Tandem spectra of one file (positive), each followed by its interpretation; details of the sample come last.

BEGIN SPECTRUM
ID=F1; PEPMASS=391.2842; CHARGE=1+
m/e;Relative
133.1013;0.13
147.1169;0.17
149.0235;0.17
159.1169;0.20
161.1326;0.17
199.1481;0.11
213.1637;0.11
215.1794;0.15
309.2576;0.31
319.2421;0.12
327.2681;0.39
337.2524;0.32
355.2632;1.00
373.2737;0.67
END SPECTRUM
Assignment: Likely 12-Ketolithocholic acid, CC(CCC(=O)O)C1CCC2C3CCC4CC(O)CCC4(C)C3CC(=O)C12C or a close isomer (C24H38O4, [M+H]+). Likely class: Steroids and steroid derivatives. Estimated probability 0.81. Retention time: 5.3 min.
Chance of each structure for C24H38O4 [M+H]+: 12-Ketolithocholic acid, CC(CCC(=O)O)C1CCC2C3CCC4CC(O)CCC4(C)C3CC(=O)C12C 50% | CC(CCC(=O)O)C1CCC2C3CCC4CCCCC4(C)C3C(=O)C(O)C12C 7% | 3beta-Hydroxy-11-oxo-5beta-cholan-24-oic Acid, CC(CCC(=O)O)C1CCC2C3CCC4CC(O)CCC4(C)C3C(=O)CC12C 4% | 3a,7k-chenodeoxy-cholic-acid, CC(CCC(=O)O)C1CCC2C3C(=O)CC4CC(O)CCC4(C)C3CCC12C 4% | 7beta-Hydroxy-12-oxo-5beta-cholan-24-oic Acid, CC(CCC(=O)O)C1CCC2C3C(O)CC4CCCCC4(C)C3CC(=O)C12C 4% | none of these 31%
Peak formulas, by exact mass: 149.0235: C8H5O3+ | 159.1169: C12H15+ | 161.1326: C12H17+ | 199.1481: C15H19+ | 213.1637: C16H21+ | 215.1794: C16H23+ | 309.2576: C23H33+ | 319.2421: C24H31+ | 327.2681: C23H35O+ | 337.2524: C24H33O+ | 355.2632: C24H35O2+ | 373.2737: C24H37O3+

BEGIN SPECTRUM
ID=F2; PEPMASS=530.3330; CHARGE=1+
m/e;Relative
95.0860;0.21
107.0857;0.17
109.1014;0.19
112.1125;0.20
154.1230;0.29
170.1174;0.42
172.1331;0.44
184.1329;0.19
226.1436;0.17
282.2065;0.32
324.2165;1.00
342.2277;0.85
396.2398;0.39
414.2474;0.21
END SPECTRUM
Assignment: Best ion formula, uncertain: C27H48NO9+. Estimated probability 0.69. Retention time: 5.4 min.
Peak formulas, by exact mass: 95.0860: C7H11+ | 107.0857: C8H11+ | 109.1014: C8H13+ | 112.1125: C7H14N+ | 154.1230: C9H16NO+ | 170.1174: C9H16NO2+ | 172.1331: C9H18NO2+ | 184.1329: C10H18NO2+ | 226.1436: C12H20NO3+ | 282.2065: C16H28NO3+ | 342.2277: C18H32NO5+ | 396.2398: C21H34NO6+

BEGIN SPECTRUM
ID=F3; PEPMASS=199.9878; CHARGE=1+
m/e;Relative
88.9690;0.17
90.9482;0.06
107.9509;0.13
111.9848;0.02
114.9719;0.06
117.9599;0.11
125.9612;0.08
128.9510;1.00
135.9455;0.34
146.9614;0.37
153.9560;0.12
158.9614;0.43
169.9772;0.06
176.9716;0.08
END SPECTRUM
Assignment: Reads as inorganic or metal-containing ion. Estimated probability 0.80. Retention time: 5.5 min.

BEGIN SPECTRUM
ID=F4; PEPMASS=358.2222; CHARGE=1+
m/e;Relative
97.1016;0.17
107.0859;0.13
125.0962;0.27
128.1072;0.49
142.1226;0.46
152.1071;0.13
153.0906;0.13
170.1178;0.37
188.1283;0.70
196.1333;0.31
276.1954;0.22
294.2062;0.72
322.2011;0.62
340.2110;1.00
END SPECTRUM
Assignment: The ion is C18H32NO6+. Estimated probability 0.99. Retention time: 4.8 min.
Peak formulas, by exact mass: 97.1016: C7H13+ | 107.0859: C8H11+ | 125.0962: C8H13O+ | 128.1072: C7H14NO+ | 142.1226: C8H16NO+ | 152.1071: C9H14NO+ | 153.0906: C9H13O2+ | 170.1178: C9H16NO2+ | 188.1283: C9H18NO3+ | 196.1333: C11H18NO2+ | 276.1954: C17H26NO2+ | 294.2062: C17H28NO3+ | 322.2011: C18H28NO4+

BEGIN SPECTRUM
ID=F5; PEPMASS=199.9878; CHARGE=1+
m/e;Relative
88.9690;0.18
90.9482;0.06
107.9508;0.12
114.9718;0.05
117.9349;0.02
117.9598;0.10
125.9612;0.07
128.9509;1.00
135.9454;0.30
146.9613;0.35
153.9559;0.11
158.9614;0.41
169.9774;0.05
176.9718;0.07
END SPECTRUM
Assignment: Reads as inorganic or metal-containing ion. Estimated probability 0.80. Retention time: 5.2 min.

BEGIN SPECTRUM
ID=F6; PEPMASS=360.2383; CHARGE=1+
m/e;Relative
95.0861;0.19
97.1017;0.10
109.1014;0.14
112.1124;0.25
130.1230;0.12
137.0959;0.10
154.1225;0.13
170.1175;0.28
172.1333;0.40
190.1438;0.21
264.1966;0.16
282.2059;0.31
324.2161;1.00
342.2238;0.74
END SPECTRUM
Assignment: Likely formula C18H33NO6 ([M+H]+, ion C18H34NO6+). Retention time: 4.5 min.

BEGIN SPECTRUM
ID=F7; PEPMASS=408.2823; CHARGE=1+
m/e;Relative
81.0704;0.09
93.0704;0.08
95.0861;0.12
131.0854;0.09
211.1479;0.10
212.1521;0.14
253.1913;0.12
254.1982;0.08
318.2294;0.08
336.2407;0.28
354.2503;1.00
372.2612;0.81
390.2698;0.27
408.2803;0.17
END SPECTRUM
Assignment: Best ion formula, uncertain: C24H39O5+. The selected precursor is its M+1 isotope peak. Retention time: 4.5 min.

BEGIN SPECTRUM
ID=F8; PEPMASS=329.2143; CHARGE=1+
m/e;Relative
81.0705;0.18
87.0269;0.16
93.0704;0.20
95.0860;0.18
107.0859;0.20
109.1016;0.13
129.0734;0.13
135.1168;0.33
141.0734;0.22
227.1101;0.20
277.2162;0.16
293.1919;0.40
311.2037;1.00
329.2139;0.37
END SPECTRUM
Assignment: Best ion formula, uncertain: C18H33O3S+. Estimated probability 0.76. Retention time: 5.6 min.
Peak formulas, by exact mass: 81.0705: C6H9+ | 87.0269: C4H7S+ | 93.0704: C7H9+ | 95.0860: C7H11+ | 107.0859: C8H11+ | 109.1016: C8H13+ | 129.0734: C7H13S+ | 141.0734: C8H13S+ | 227.1101: C12H19O2S+ | 277.2162: C18H29O2+ | 311.2037: C18H31O2S+ | 329.2139: C18H33O3S+ (precursor)

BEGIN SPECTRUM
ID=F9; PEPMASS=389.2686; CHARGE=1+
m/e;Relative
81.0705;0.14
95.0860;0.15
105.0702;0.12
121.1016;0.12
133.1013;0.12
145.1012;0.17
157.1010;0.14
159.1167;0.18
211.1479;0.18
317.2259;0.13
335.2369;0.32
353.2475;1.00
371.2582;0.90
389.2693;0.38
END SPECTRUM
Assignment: Likely CC(CCC(=O)O)C1CCC2C3C(O)C(O)C4CC(O)CCC4(C)C3CC(O)C12C or a close isomer (C24H40O6, [M+H-2H2O]+). Estimated probability 0.84. Retention time: 4.5 min.
Chance of each structure: 3beta,7alpha,12alpha-Trihydroxychol-5-en-24-oic Acid, CC(CCC(=O)O)C1CCC2C3C(O)C=C4CC(O)CCC4(C)C3CC(O)C12C as [M+H-H2O]+ 11% | CC(CCC(=O)O)C1CCC2C3C(O)C(O)C4CC(O)CCC4(C)C3CC(O)C12C as [M+H-2H2O]+ 5% | CC(CCC(=O)O)C1CCC2C3C(=O)C(O)C4CC(O)CCC4(C)C3CCC12C as [M+H-H2O]+ 4% | none of these 80%
Peak formulas, by exact mass: 81.0705: C6H9+ | 95.0860: C7H11+ | 105.0702: C8H9+ | 145.1012: C11H13+ | 157.1010: C12H13+ | 159.1167: C12H15+ | 211.1479: C16H19+ | 335.2369: C24H31O+ | 353.2475: C24H33O2+ | 371.2582: C24H35O3+ | 389.2693: C24H37O4+ (precursor)

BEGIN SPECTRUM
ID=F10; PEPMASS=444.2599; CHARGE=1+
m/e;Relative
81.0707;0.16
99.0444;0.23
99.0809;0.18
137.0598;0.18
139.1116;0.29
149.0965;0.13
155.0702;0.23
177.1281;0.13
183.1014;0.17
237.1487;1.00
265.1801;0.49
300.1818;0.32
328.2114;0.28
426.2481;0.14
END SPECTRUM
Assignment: Best ion formula, uncertain: C22H38NO8+. A better scan would help confirm this. Estimated probability 0.81. Retention time: 4.7 min.
Peak formulas, by exact mass: 81.0707: C6H9+ | 99.0444: C5H7O2+ | 99.0809: C6H11O+ | 137.0598: C8H9O2+ | 139.1116: C9H15O+ | 149.0965: C10H13O+ | 155.0702: C8H11O3+ | 177.1281: C12H17O+ | 183.1014: C10H15O3+ | 237.1487: C14H21O3+ | 265.1801: C16H25O3+ | 300.1818: C15H26NO5+ | 426.2481: C22H36NO7+

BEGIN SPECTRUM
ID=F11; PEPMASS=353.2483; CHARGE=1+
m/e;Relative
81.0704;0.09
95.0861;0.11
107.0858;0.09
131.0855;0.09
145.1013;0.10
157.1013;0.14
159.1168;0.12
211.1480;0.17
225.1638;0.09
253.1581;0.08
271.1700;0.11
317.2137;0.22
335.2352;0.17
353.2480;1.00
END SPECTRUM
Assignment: The ion is C24H33O2+. A better scan would help confirm this. Estimated probability 0.98. Retention time: 4.6 min.
Peak formulas, by exact mass: 81.0704: C6H9+ | 95.0861: C7H11+ | 107.0858: C8H11+ | 131.0855: C10H11+ | 145.1013: C11H13+ | 157.1013: C12H13+ | 159.1168: C12H15+ | 211.1480: C16H19+ | 225.1638: C17H21+ | 271.1700: C18H23O2+ | 353.2480: C24H33O2+ (precursor)

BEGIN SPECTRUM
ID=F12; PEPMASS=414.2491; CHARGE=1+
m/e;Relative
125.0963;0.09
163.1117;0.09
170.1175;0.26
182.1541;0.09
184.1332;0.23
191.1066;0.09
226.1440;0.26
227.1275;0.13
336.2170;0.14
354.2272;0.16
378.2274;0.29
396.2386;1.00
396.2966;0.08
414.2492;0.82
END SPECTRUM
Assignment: Losses from the precursor: H2O to 396.2386. Formula candidates: C21H36NO7+ (81% of fragment height). The first would be C21H35NO7 as [M+H]+. Under C21H36NO7+: fragments: 396.2386 C21H34NO6+, 378.2274 C21H32NO5+, 354.2272 C19H32NO5+, 336.2170 C19H30NO4+, 227.1275 C12H19O4+, 226.1440 C12H20NO3+, 191.1066 C12H15O2+, 184.1332 C10H18NO2+, 182.1541 C11H20NO+, 170.1175 C9H16NO2+, 163.1117 C11H15O+, 125.0963 C8H13O+. Retention time: 4.5 min.

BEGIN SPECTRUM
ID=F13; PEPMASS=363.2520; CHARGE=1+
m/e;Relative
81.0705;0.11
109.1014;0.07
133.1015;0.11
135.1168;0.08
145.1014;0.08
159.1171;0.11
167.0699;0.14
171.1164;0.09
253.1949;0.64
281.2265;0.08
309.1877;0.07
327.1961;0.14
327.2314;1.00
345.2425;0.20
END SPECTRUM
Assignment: The ion is C22H35O4+. Estimated probability 0.99. Retention time: 4.8 min.
Chance of each structure: Bisnorcholic acid, CC(C(=O)O)C1CCC2C3C(O)CC4CC(O)CCC4(C)C3CC(O)C12C as [M+H-H2O]+ 41% | Dinoravicholic acid, CC(C(=O)O)C1C(O)CC2C3C(O)CC4CC(O)CCC4(C)C3CCC21C as [M+H-H2O]+ 12% | CC1C(=O)OC2CC3C4CCC5CC(O)CCC5(C)C4CC(O)C3(C)C21 as [M+H]+ 4% | none of these 43%
Peak formulas, by exact mass: 81.0705: C6H9+ | 109.1014: C8H13+ | 145.1014: C11H13+ | 159.1171: C12H15+ | 167.0699: C9H11O3+ | 171.1164: C13H15+ | 253.1949: C19H25+ | 281.2265: C21H29+ | 345.2425: C22H33O3+

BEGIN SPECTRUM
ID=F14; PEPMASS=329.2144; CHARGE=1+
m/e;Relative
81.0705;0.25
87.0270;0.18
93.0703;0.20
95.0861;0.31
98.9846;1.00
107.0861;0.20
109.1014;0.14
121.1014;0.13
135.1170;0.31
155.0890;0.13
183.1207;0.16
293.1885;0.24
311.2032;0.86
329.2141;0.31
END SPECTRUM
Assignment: Best ion formula, uncertain: C18H33O3S+. Estimated probability 0.76. Retention time: 5.5 min.
Peak formulas, by exact mass: 81.0705: C6H9+ | 87.0270: C4H7S+ | 93.0703: C7H9+ | 95.0861: C7H11+ | 107.0861: C8H11+ | 109.1014: C8H13+ | 155.0890: C9H15S+ | 183.1207: C11H19S+ | 329.2141: C18H33O3S+ (precursor)

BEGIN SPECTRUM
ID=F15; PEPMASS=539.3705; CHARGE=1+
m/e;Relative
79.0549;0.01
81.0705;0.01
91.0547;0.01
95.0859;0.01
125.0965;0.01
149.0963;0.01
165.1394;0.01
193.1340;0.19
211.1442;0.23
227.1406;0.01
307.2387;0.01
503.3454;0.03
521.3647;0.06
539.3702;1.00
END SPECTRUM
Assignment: By mass alone: 149.0963 C10H13O+, 95.0859 C7H11+, 81.0705 C6H9+. Retention time: 4.5 min.

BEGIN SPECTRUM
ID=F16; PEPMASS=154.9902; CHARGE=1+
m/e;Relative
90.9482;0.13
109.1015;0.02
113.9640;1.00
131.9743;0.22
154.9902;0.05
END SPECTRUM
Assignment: Reads as inorganic or metal-containing ion. Estimated probability 0.80. Retention time: 5.6 min.

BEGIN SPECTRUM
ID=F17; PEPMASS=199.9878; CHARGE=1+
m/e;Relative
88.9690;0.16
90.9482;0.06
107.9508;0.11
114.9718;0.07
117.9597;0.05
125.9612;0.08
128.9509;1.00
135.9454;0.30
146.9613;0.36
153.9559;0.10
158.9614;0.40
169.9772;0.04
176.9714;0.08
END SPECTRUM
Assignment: Reads as inorganic or metal-containing ion. Estimated probability 0.80. Retention time: 4.4 min.

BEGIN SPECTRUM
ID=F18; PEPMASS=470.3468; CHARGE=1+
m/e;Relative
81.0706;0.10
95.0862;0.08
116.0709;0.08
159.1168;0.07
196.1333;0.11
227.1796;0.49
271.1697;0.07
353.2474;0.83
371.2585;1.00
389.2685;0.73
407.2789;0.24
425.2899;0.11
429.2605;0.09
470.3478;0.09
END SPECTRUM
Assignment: Best ion formula, uncertain: C26H48NO6+. Estimated probability 0.65. Retention time: 4.6 min.
Peak formulas, by exact mass: 81.0706: C6H9+ | 95.0862: C7H11+ | 159.1168: C12H15+ | 196.1333: C11H18NO2+ | 227.1796: C17H23+ | 353.2474: C24H33O2+ | 371.2585: C24H35O3+ | 389.2685: C24H37O4+ | 407.2789: C24H39O5+ | 425.2899: C24H41O6+ | 470.3478: C26H48NO6+ (precursor)

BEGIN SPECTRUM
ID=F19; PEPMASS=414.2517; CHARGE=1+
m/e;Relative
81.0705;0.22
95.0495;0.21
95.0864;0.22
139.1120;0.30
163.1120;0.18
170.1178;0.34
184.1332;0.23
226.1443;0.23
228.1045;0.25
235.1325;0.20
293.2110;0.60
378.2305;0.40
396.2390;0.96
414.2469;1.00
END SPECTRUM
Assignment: Losses from the precursor: 2 H2O to 378.2305. By mass alone: 170.1178 C9H16NO2+, 163.1120 C11H15O+, 139.1120 C9H15O+, 95.0495 C6H7O+, 81.0705 C6H9+. Retention time: 4.6 min.

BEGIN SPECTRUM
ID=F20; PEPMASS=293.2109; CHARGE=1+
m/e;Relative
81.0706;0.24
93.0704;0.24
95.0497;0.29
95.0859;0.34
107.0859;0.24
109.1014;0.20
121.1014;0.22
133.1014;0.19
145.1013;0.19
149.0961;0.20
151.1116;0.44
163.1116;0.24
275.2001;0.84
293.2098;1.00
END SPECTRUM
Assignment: Losses from the precursor: H2O to 275.2001. Formula candidates: C18H29O3+ (81% of fragment height). Under C18H29O3+: fragments: 275.2001 C18H27O2+, 163.1116 C11H15O+, 151.1116 C10H15O+, 149.0961 C10H13O+, 145.1013 C11H13+, 109.1014 C8H13+, 107.0859 C8H11+, 95.0859 C7H11+, 95.0497 C6H7O+, 93.0704 C7H9+, 81.0706 C6H9+. Retention time: 4.3 min.

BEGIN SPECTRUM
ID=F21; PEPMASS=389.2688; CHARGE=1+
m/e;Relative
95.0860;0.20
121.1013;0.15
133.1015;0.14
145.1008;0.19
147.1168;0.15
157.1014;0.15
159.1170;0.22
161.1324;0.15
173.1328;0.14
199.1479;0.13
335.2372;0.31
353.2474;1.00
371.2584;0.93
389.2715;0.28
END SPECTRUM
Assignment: Likely CC(CCC(=O)O)C1CCC2C3C(O)C(O)C4CC(O)CCC4(C)C3CC(O)C12C or a close isomer (C24H40O6, [M+H-2H2O]+). Likely class: Steroids and steroid derivatives. Estimated probability 0.83. Retention time: 4.4 min.
Chance of each structure: 3beta,7alpha,12alpha-Trihydroxychol-5-en-24-oic Acid, CC(CCC(=O)O)C1CCC2C3C(O)C=C4CC(O)CCC4(C)C3CC(O)C12C as [M+H-H2O]+ 11% | CC(CCC(=O)O)C1CCC2C3C(O)C(O)C4CC(O)CCC4(C)C3CC(O)C12C as [M+H-2H2O]+ 5% | CC(CCC(=O)O)C1CCC2C3C(=O)C(O)C4CC(O)CCC4(C)C3CCC12C as [M+H-H2O]+ 4% | none of these 80%
Peak formulas, by exact mass: 95.0860: C7H11+ | 145.1008: C11H13+ | 157.1014: C12H13+ | 159.1170: C12H15+ | 161.1324: C12H17+ | 173.1328: C13H17+ | 199.1479: C15H19+ | 335.2372: C24H31O+ | 353.2474: C24H33O2+ | 371.2584: C24H35O3+ | 389.2715: C24H37O4+ (precursor)

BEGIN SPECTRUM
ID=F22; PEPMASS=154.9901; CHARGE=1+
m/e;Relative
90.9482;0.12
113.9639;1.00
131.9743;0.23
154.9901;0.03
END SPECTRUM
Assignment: Reads as inorganic or metal-containing ion. Estimated probability 0.80. Retention time: 4.3 min.

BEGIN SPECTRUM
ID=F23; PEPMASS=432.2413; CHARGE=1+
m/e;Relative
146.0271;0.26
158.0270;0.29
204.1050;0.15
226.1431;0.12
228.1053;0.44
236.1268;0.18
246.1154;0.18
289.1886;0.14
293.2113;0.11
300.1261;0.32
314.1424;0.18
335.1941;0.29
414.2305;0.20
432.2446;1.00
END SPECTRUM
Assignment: Likely formula C21H37NO6S ([M+H]+, ion C21H38NO6S+). A better scan would help confirm this. Estimated probability 0.83. Retention time: 4.4 min.
Peak formulas, by exact mass: 146.0271: C5H8NO2S+ | 158.0270: C6H8NO2S+ | 204.1050: C9H18NO2S+ | 228.1053: C11H18NO2S+ | 246.1154: C11H20NO3S+ | 293.2113: C18H29O3+ | 300.1261: C14H22NO4S+ | 314.1424: C15H24NO4S+ | 414.2305: C21H36NO5S+ | 432.2446: C21H38NO6S+ (precursor)

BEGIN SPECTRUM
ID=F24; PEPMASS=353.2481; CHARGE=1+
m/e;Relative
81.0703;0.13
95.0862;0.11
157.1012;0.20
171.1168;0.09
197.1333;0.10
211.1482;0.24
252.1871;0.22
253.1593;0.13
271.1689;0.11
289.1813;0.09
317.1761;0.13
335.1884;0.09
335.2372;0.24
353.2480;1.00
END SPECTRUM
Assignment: Best ion formula, uncertain: C24H33O2+. Possibly formed in the source. Estimated probability 0.80. Retention time: 4.5 min.
Peak formulas, by exact mass: 81.0703: C6H9+ | 95.0862: C7H11+ | 157.1012: C12H13+ | 171.1168: C13H15+ | 197.1333: C15H17+ | 211.1482: C16H19+ | 252.1871: C19H24+• | 253.1593: C18H21O+ | 271.1689: C18H23O2+ | 335.2372: C24H31O+ | 353.2480: C24H33O2+ (precursor)

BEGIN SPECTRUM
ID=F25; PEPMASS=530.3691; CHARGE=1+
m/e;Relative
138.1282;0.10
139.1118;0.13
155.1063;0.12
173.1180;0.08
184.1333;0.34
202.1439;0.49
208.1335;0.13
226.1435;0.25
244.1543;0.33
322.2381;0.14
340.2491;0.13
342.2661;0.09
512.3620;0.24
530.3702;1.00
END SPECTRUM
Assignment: Best ion formula, uncertain: C28H52NO8+. Estimated probability 0.69. Retention time: 4.5 min.
Peak formulas, by exact mass: 138.1282: C9H16N+ | 139.1118: C9H15O+ | 155.1063: C9H15O2+ | 173.1180: C9H17O3+ | 184.1333: C10H18NO2+ | 202.1439: C10H20NO3+ | 208.1335: C12H18NO2+ | 226.1435: C12H20NO3+ | 244.1543: C12H22NO4+ | 322.2381: C19H32NO3+ | 340.2491: C19H34NO4+ | 530.3702: C28H52NO8+ (precursor)

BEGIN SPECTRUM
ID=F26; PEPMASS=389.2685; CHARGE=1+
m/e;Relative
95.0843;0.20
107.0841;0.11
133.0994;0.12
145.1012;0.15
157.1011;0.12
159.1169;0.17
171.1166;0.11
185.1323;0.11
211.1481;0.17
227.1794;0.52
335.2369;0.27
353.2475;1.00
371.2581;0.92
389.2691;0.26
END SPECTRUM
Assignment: The ion is C24H37O4+. A better scan would help confirm this. Estimated probability 0.98. Retention time: 4.6 min.
Peak formulas, by exact mass: 145.1012: C11H13+ | 157.1011: C12H13+ | 159.1169: C12H15+ | 171.1166: C13H15+ | 185.1323: C14H17+ | 211.1481: C16H19+ | 227.1794: C17H23+ | 335.2369: C24H31O+ | 353.2475: C24H33O2+ | 371.2581: C24H35O3+ | 389.2691: C24H37O4+ (precursor)

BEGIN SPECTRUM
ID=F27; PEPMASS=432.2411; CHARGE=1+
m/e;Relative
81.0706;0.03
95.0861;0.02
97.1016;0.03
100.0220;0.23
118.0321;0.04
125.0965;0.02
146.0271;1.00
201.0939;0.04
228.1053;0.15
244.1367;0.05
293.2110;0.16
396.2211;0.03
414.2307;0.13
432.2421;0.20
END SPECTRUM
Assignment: Likely formula C21H37NO6S ([M+H]+, ion C21H38NO6S+). A better scan would help confirm this. Estimated probability 0.85. Retention time: 4.7 min.
Chance of each structure for C21H37NO6S [M+H]+: CCCCCC(O)C(C=CC(=O)CCCCCCCC(=O)O)SCC(N)C(=O)O (in silico) 10% | CCCCCC1OC1C(CC(=O)CCCCCCCC(=O)O)SCC(N)C(=O)O (in silico) 6% | none of these 84%
Peak formulas, by exact mass: 100.0220: C4H6NS+ | 146.0271: C5H8NO2S+ | 201.0939: C10H17O2S+ | 228.1053: C11H18NO2S+ | 244.1367: C12H22NO2S+ | 293.2110: C18H29O3+ | 414.2307: C21H36NO5S+ | 432.2421: C21H38NO6S+ (precursor)

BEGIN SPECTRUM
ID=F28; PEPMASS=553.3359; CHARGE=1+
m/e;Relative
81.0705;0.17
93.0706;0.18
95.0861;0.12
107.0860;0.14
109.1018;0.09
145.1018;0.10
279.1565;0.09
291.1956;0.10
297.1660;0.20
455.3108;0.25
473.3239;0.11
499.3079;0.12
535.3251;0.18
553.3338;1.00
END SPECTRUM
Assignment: By mass alone: 145.1018 C11H13+, 109.1018 C8H13+, 107.0860 C8H11+, 95.0861 C7H11+, 81.0705 C6H9+. Retention time: 5.2 min.

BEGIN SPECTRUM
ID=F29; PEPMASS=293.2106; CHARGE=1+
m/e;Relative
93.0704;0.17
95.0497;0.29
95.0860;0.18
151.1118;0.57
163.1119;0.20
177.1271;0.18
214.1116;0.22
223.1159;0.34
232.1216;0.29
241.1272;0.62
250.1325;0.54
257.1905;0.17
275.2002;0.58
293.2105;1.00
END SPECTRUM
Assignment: The ion is C18H29O3+. Estimated probability 1.00. Retention time: 4.6 min.
Peak formulas, by exact mass: 93.0704: C7H9+ | 95.0497: C6H7O+ | 95.0860: C7H11+ | 151.1118: C10H15O+ | 163.1119: C11H15O+ | 177.1271: C12H17O+ | 257.1905: C18H25O+ | 275.2002: C18H27O2+ | 293.2105: C18H29O3+ (precursor)

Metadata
Source: Mus musculus
Instrument: Q Exactive
Preparation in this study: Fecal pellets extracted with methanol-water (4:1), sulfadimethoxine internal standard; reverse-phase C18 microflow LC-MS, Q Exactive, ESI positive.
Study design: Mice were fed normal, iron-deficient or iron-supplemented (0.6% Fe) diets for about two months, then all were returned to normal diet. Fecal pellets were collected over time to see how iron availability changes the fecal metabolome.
Extract: methanol-water (4:1)
Time: day 33
Material: feces
Treatment: iron-supplemented diet (0.6% Fe)
Method: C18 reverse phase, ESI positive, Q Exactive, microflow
Health: healthy
Project: 09182020 Mouse diet study microflow
